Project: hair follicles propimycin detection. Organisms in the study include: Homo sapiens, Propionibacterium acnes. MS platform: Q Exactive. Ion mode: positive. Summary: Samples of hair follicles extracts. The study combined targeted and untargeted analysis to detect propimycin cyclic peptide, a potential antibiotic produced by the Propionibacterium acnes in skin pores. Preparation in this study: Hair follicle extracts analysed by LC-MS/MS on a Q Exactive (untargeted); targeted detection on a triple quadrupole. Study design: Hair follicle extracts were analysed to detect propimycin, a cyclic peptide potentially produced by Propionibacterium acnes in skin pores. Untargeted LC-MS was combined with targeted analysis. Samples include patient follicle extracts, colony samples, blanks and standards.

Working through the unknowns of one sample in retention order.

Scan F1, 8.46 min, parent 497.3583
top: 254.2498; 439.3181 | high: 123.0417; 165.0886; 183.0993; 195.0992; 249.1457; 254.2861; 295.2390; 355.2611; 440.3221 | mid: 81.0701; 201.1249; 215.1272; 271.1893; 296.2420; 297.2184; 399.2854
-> Likely formula C30H50O4 ([M+Na]+, ion C30H50NaO4+). This scan alone may not settle the call. Estimated probability 0.74.

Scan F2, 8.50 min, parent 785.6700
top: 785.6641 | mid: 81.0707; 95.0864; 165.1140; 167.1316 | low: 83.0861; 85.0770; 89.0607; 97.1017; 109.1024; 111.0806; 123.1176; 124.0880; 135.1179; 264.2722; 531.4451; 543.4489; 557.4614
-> Tentative composition C50H89O6+. This scan alone may not settle the call.

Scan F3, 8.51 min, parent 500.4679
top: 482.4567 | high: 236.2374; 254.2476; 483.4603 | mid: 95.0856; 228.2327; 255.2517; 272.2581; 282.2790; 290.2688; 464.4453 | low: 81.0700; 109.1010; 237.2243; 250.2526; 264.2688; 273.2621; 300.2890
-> Losses from the precursor: H2O to 482.4567, 2 H2O to 464.4453. Tentatively the lipid Cer 30:0;O3 (C30H61NO4, [M+H]+). Estimated probability 0.58.

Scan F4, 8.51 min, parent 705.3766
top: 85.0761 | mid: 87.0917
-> Small ions: 87.0917 C4H11N2+, 85.0761 C4H9N2+.

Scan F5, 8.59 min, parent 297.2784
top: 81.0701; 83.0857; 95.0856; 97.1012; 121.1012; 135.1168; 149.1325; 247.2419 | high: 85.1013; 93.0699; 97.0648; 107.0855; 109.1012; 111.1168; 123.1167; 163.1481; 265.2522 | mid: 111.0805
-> Losses from the precursor: CH4O to 265.2522. Peaks explained: 247.2419 C18H31+, 149.1325 C11H17+, 97.1012 C7H13+, 95.0856 C7H11+, 83.0857 C6H11+, 81.0701 C6H9+. Likely formula C19H36O2 ([M+H]+, ion C19H37O2+). Estimated probability 0.94.

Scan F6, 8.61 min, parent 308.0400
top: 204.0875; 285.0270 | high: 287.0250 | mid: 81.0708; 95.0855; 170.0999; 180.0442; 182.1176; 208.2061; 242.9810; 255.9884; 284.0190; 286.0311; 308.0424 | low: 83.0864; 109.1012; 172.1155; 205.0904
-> Small ions: 95.0855 C7H11+.

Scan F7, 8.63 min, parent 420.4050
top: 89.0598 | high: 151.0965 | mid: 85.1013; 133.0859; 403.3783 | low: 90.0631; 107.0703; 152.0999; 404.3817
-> Losses from the precursor: NH3 to 403.3783. [M+NH4]+ of C24H50O4; a weak lead is 2-[2-(2-octadecoxyethoxy)ethoxy]ethanol, CCCCCCCCCCCCCCCCCCOCCOCCOCCO or something close to it. Likely class: Organooxygen compounds. Estimated probability 0.66.
Ranked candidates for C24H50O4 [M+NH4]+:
2-[2-(2-octadecoxyethoxy)ethoxy]ethanol, CCCCCCCCCCCCCCCCCCOCCOCCOCCO, p=66%
CC(C)CCCCCCCCCCCCCCCOCCOCCOCCO (in silico), p=3%
something else, p=31%

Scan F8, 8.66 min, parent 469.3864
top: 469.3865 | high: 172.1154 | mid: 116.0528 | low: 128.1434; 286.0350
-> Composition C26H54NaO5+; not identified further. This ion alone may not settle the call.

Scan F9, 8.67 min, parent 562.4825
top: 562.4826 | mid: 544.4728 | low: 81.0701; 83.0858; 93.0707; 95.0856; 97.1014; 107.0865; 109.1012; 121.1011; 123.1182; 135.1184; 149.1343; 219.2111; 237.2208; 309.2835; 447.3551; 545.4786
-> Losses from the precursor: H2O to 544.4728. Tentative composition C35H64NO4+. This scan alone may not settle the call. Estimated probability 0.81.

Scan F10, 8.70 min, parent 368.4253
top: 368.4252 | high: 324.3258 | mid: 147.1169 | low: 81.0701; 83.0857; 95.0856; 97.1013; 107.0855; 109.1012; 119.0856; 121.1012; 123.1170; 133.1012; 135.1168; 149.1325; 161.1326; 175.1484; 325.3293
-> Small ions: 161.1326 C12H17+, 147.1169 C11H15+, 109.1012 C8H13+.

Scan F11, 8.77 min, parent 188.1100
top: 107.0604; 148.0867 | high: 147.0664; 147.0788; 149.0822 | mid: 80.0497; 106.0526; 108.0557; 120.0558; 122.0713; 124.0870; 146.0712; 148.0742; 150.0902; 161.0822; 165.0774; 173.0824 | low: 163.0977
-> Unassigned.

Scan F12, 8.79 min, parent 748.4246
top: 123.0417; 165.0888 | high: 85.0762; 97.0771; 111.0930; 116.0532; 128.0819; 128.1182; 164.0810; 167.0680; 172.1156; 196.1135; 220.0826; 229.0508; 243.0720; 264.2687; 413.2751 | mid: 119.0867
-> Small ions: 128.1182 C6H14N3+, 128.0819 C5H10N3O+, 85.0762 C4H9N2+.

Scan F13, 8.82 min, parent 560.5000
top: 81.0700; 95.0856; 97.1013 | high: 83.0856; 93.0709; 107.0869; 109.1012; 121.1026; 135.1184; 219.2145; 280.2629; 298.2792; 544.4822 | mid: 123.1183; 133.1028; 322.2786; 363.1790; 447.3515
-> Small ions: 97.1013 C7H13+, 95.0856 C7H11+, 81.0700 C6H9+.

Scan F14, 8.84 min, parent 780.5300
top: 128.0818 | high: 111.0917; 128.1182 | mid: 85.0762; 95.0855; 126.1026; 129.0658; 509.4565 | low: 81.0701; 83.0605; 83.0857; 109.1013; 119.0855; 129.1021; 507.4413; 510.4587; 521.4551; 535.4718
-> Small ions: 128.1182 C6H14N3+, 128.0818 C5H10N3O+, 111.0917 C6H11N2+.

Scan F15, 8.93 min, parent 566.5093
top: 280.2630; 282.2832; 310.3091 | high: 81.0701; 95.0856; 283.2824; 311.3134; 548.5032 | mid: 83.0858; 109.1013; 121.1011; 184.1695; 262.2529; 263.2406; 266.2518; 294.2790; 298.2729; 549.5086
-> Small ions: 95.0856 C7H11+, 83.0858 C6H11+, 81.0701 C6H9+.

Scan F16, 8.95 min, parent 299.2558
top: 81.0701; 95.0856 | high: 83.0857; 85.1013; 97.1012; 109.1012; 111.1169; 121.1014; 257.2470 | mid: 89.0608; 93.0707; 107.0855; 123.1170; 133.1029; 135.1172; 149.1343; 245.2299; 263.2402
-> Small ions: 95.0856 C7H11+, 83.0857 C6H11+, 81.0701 C6H9+. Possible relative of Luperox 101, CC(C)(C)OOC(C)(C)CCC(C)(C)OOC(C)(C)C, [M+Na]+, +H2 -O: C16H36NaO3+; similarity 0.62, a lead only.

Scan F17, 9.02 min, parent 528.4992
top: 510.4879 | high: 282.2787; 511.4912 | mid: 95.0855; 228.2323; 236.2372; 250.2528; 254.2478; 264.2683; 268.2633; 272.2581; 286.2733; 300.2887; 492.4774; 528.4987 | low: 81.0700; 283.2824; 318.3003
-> Losses from the precursor: H2O to 510.4879, 2 H2O to 492.4774. Tentatively the lipid Cer 32:0;O3 (C32H65NO4, [M+H]+). Estimated probability 0.66.

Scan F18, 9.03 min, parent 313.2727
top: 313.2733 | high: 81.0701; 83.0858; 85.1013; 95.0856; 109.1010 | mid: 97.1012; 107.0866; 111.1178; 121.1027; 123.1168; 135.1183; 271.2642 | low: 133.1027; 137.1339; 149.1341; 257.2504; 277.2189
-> Assigned ions: 109.1010 C8H13+, 97.1012 C7H13+, 95.0856 C7H11+, 85.1013 C6H13+, 83.0858 C6H11+, 81.0701 C6H9+. Tentatively the lipid MG 16:0 (C19H38O4, [M+H-H2O]+). Estimated probability 0.52.

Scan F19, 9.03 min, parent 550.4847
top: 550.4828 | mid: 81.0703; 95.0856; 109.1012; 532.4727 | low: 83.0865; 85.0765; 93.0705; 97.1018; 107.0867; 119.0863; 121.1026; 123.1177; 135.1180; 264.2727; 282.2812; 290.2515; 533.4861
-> Losses from the precursor: H2O to 532.4727. Candidate ion formulas, none certain: C34H64NO4+ 0.92. If right, neutral C34H63NO4, [M+H]+. Under C34H64NO4+: fragment formulas: 532.4727 C34H62NO3+, 95.0856 C7H11+.

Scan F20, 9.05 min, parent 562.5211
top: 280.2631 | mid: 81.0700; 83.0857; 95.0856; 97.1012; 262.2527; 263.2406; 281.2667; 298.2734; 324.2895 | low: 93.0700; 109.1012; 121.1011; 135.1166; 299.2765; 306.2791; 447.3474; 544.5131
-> Tentative composition C36H68NO3+. Estimated probability 0.87.

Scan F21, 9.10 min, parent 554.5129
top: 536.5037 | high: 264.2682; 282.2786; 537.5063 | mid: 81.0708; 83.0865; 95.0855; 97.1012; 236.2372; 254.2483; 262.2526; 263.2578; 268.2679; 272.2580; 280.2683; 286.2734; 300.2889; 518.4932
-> Losses from the precursor: H2O to 536.5037, 2 H2O to 518.4932. Fragments: 536.5037 C34H66NO3+, 300.2889 C18H38NO2+, 282.2786 C18H36NO+, 264.2682 C18H34N+. Tentatively the lipid Cer 34:1;O3 (C34H67NO4, [M+H]+). Estimated probability 0.58.

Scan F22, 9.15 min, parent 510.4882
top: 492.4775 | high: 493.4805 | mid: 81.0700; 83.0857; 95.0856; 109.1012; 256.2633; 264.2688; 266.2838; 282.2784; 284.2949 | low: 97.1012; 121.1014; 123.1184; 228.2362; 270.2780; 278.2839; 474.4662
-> Losses from the precursor: H2O to 492.4775. Peaks explained: 492.4775 C32H62NO2+, 284.2949 C18H38NO+, 264.2688 C18H34N+, 95.0856 C7H11+. Likely formula C32H63NO3 ([M+H]+, ion C32H64NO3+). Estimated probability 0.99.

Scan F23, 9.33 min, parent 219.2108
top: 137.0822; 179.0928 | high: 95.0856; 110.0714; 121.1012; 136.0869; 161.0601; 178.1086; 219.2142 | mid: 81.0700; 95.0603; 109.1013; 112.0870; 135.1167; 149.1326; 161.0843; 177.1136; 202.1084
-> Tentative composition C16H27+. Some main peaks are unassigned, so the spectrum may be mixed.

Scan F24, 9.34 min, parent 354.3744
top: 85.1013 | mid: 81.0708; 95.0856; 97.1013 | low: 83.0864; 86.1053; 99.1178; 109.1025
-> Small ions: 97.1013 C7H13+, 95.0856 C7H11+, 85.1013 C6H13+. Candidate ion formulas, none certain: C23H48NO+ 0.49.

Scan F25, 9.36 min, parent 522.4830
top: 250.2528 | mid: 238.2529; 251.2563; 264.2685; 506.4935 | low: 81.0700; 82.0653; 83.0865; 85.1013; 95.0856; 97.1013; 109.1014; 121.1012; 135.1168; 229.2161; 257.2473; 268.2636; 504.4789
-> Small ions: 109.1014 C8H13+, 95.0856 C7H11+, 81.0700 C6H9+.
